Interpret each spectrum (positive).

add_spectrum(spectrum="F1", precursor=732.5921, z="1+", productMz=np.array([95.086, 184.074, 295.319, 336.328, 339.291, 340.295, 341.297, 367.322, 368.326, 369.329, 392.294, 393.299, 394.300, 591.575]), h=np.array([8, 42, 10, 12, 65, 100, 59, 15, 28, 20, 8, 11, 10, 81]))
Ion formula probably C41H83NO7P+. Likely class: Glycerophospholipids. Elutes at 23.3 min.
Peak assignments: m/z 591.575 C39H75O3+ (loss of C2H8NO4P) | m/z 392.294 C20H43NO4P+ | m/z 367.322 C23H43O3+ | m/z 339.291 C21H39O3+ | m/z 336.328 C22H42NO+ | m/z 184.074 C5H15NO4P+ | m/z 95.086 C7H11+

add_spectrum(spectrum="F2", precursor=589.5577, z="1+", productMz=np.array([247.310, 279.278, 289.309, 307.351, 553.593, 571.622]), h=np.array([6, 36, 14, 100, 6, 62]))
Ion formula probably C39H73O3+. This scan alone may not settle the call. Some main peaks are unassigned, so the spectrum may be mixed. Elutes at 23.2 min.

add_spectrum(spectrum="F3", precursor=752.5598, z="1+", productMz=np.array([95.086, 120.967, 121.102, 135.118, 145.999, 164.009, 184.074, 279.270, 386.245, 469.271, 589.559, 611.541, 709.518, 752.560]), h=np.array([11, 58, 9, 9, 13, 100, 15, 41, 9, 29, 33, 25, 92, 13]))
Ion formula probably C41H80NNaO7P+. Likely class: Glycerophospholipids. This scan alone may not settle the call. Elutes at 23.1 min.
Peak assignments: m/z 752.560 C41H80NNaO7P+ precursor | m/z 709.518 C39H75NaO7P+ (loss of C2H5N) | m/z 611.541 C39H72NaO3+ (loss of C2H8NO4P) | m/z 589.559 C39H73O3+ (loss of C2H7NNaO4P) | m/z 469.271 C23H43NaO6P+ | m/z 386.245 C18H38NNaO4P+ | m/z 279.270 C19H35O+ | m/z 164.009 C2H8NNaO4P+ | m/z 145.999 C2H6NNaO3P+ | m/z 135.118 C10H15+ | m/z 121.102 C9H13+ | m/z 95.086 C7H11+

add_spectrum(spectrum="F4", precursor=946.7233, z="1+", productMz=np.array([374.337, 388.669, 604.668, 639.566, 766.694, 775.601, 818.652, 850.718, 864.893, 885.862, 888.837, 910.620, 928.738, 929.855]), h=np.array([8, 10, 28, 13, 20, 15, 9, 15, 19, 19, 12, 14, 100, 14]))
Ion formula probably C52H100NO13+. This scan alone may not settle the call. Elutes at 23.3 min.

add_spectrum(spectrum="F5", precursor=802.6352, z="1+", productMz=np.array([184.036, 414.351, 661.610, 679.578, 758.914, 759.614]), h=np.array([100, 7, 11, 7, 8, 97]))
Ion formula probably C45H89NO8P+. Elutes at 23.0 min.

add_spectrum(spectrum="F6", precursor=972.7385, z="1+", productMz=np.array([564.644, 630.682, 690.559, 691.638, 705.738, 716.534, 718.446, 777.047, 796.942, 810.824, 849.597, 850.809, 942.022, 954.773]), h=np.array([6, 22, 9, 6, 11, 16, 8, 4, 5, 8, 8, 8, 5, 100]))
Ion formula probably C54H102NO13+. This scan alone may not settle the call. Elutes at 23.2 min.

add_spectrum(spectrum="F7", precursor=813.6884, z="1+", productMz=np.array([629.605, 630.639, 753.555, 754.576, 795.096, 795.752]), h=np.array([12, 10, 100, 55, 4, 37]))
Ion formula probably C47H94N2O6P+. This scan alone may not settle the call. Some main peaks are unassigned, so the spectrum may be mixed. Elutes at 23.3 min.

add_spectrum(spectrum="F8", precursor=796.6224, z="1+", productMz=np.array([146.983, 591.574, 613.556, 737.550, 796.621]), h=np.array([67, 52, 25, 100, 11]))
Ion formula probably C44H88NNaO7P+. Likely class: Glycerophospholipids. Elutes at 23.2 min.
Peak assignments: m/z 796.621 C44H88NNaO7P+ precursor | m/z 737.550 C41H79NaO7P+ (loss of C3H9N) | m/z 613.556 C39H74NaO3+ (loss of C5H14NO4P) | m/z 591.574 C39H75O3+ | m/z 146.983 C2H5NaO4P+

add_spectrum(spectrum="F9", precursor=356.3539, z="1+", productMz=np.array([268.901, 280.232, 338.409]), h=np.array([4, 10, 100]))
Ion formula probably C22H46NO2+. Some main peaks are unassigned, so the spectrum may be mixed. Elutes at 23.2 min.

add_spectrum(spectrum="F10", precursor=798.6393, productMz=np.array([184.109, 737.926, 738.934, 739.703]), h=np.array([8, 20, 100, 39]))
Ion formula probably C46H89NO7P+. This scan alone may not settle the call. Some main peaks are unassigned, so the spectrum may be mixed. Elutes at 23.1 min.

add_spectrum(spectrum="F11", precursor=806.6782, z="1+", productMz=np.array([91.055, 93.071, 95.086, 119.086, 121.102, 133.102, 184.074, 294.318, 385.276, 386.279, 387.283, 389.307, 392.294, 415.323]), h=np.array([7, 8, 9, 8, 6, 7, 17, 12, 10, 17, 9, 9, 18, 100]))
Low-mass fragments fit 133.102 C10H13+, 121.102 C9H13+, 119.086 C9H11+, 95.086 C7H11+, 93.071 C7H9+, 91.055 C7H7+. Elutes at 23.0 min.

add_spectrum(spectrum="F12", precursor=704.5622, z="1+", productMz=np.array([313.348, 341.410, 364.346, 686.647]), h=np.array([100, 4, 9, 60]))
Ion formula probably C39H79NO7P+. This scan alone may not settle the call. Elutes at 23.1 min.
Peak assignments: m/z 313.348 C21H45O+

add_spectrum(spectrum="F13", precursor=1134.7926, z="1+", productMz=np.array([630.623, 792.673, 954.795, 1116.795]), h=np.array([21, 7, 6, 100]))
Ion formula probably C60H112NO18+. This scan alone may not settle the call. Elutes at 22.9 min.

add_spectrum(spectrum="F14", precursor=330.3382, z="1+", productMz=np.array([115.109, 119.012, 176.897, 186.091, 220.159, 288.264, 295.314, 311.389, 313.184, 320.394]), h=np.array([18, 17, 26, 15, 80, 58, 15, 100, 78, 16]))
Ion formula probably C20H44NO2+. Some main peaks are unassigned, so the spectrum may be mixed. Elutes at 23.2 min.

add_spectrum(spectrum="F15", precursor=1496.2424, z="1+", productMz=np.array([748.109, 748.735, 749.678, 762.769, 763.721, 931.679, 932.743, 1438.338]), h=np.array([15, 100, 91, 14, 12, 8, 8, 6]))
Ion formula probably C84H173N2O14P2+. Another ion of the same compound would help confirm this. Some main peaks are unassigned, so the spectrum may be mixed. Elutes at 23.0 min.

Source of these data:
Source: Homo sapiens
Mass spectrometer: LTQ Orbitrap Velos
Preparation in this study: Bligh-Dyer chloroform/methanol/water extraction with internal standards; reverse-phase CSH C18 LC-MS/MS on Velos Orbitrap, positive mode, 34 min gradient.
Sample: strain: HEK293T; material: cells; time: 48 h
Project: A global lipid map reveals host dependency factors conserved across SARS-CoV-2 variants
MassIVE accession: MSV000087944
